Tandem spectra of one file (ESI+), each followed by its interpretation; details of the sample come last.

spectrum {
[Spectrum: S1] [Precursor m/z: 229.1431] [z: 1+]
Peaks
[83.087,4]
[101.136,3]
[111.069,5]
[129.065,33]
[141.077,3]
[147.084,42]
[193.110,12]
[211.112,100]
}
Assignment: Best ion formula, uncertain: C12H21O4+. This scan alone may not settle the call. Much of the strong signal is not assigned to this ion. RT = 7.2 min

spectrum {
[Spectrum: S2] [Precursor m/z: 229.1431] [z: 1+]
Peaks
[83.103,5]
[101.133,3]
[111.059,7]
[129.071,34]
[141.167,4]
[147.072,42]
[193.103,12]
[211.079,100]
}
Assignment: Best ion formula, uncertain: C12H21O4+. This scan alone may not settle the call. Much of the strong signal is not assigned to this ion. RT = 7.2 min

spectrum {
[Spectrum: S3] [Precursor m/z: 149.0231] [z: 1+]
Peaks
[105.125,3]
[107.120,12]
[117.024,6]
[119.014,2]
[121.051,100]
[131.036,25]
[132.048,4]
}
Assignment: Best ion formula, uncertain: C8H5O3+. This scan alone may not settle the call. Much of the strong signal is not assigned to this ion. RT = 7.3 min

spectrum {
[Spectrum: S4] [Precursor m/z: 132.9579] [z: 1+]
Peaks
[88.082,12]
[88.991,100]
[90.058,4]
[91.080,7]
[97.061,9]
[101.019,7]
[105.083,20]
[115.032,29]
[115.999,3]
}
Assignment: Likely inorganic or metal-containing ion. This scan alone may not settle the call. RT = 7.2 min

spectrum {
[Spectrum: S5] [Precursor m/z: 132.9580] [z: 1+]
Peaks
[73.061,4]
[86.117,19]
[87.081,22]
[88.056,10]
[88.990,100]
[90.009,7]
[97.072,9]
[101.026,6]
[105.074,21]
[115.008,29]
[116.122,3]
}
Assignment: Likely inorganic or metal-containing ion. This scan alone may not settle the call. RT = 7.2 min

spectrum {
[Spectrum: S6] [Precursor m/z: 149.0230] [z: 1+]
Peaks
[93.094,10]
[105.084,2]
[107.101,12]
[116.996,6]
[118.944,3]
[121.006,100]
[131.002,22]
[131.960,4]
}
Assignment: Best ion formula, uncertain: C8H5O3+. This scan alone may not settle the call. Much of the strong signal is not assigned to this ion. RT = 7.2 min

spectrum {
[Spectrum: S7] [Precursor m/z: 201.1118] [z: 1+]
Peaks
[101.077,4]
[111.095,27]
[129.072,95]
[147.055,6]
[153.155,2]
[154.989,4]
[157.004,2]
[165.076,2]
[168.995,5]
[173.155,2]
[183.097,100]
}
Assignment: Best ion formula, uncertain: C10H17O4+. This scan alone may not settle the call. Much of the strong signal is not assigned to this ion. RT = 7.2 min

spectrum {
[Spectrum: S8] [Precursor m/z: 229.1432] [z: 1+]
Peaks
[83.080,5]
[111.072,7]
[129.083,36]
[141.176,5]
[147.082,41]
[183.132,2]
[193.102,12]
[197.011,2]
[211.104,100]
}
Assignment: Best ion formula, uncertain: C12H21O4+. This scan alone may not settle the call. Much of the strong signal is not assigned to this ion. RT = 7.2 min

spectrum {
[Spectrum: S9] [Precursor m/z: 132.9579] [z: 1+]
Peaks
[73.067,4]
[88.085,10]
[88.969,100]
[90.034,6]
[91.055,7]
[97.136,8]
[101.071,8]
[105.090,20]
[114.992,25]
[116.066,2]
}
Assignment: Likely inorganic or metal-containing ion. This scan alone may not settle the call. RT = 7.2 min

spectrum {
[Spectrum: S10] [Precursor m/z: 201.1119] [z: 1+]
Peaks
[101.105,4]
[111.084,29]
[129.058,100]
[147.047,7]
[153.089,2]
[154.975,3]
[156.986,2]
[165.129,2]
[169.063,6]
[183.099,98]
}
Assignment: Best ion formula, uncertain: C10H17O4+. This scan alone may not settle the call. Much of the strong signal is not assigned to this ion. RT = 7.2 min

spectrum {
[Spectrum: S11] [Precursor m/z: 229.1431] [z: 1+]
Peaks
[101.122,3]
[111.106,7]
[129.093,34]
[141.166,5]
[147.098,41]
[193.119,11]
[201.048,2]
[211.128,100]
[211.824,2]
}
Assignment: Best ion formula, uncertain: C12H21O4+. This scan alone may not settle the call. Much of the strong signal is not assigned to this ion. RT = 7.2 min

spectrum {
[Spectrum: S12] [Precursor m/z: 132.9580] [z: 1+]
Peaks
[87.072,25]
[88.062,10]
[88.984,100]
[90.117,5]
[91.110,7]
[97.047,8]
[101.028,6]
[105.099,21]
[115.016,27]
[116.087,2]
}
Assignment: Likely inorganic or metal-containing ion. This scan alone may not settle the call. RT = 7.2 min

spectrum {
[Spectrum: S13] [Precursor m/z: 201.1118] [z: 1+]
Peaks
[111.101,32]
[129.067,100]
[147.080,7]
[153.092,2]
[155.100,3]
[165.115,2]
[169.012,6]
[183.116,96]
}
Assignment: Best ion formula, uncertain: C10H17O4+. This scan alone may not settle the call. Much of the strong signal is not assigned to this ion. RT = 7.2 min

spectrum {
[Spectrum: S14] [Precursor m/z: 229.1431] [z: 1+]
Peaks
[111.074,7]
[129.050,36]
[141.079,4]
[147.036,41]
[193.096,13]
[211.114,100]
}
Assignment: Best ion formula, uncertain: C12H21O4+. This scan alone may not settle the call. Much of the strong signal is not assigned to this ion. RT = 7.2 min

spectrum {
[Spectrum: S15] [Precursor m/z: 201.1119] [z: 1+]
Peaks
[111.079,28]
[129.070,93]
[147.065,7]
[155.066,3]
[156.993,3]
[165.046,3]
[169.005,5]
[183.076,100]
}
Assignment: Best ion formula, uncertain: C10H17O4+. This scan alone may not settle the call. Much of the strong signal is not assigned to this ion. RT = 7.2 min

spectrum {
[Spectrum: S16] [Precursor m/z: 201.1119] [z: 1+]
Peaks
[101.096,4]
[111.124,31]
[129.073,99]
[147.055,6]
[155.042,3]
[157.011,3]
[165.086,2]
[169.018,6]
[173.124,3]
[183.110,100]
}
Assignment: Best ion formula, uncertain: C10H17O4+. This scan alone may not settle the call. Much of the strong signal is not assigned to this ion. RT = 7.2 min

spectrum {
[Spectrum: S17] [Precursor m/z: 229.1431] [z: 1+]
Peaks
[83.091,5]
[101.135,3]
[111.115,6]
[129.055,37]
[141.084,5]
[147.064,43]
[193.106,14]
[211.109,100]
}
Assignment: Best ion formula, uncertain: C12H21O4+. This scan alone may not settle the call. Much of the strong signal is not assigned to this ion. RT = 7.2 min

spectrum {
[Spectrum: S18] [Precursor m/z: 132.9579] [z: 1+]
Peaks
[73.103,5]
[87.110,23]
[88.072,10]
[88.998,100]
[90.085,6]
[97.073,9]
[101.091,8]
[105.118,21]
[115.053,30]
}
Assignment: Likely inorganic or metal-containing ion. This scan alone may not settle the call. RT = 7.2 min

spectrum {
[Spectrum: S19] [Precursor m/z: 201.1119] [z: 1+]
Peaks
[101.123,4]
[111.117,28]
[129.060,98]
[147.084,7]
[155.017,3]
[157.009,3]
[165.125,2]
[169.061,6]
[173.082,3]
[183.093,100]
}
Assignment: Best ion formula, uncertain: C10H17O4+. This scan alone may not settle the call. Much of the strong signal is not assigned to this ion. RT = 7.3 min

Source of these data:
Sample origin: Homo sapiens
Mass spectrometer: LTQ Orbitrap Velos (Thermo Scientific)
Material: maternal plasma
Title: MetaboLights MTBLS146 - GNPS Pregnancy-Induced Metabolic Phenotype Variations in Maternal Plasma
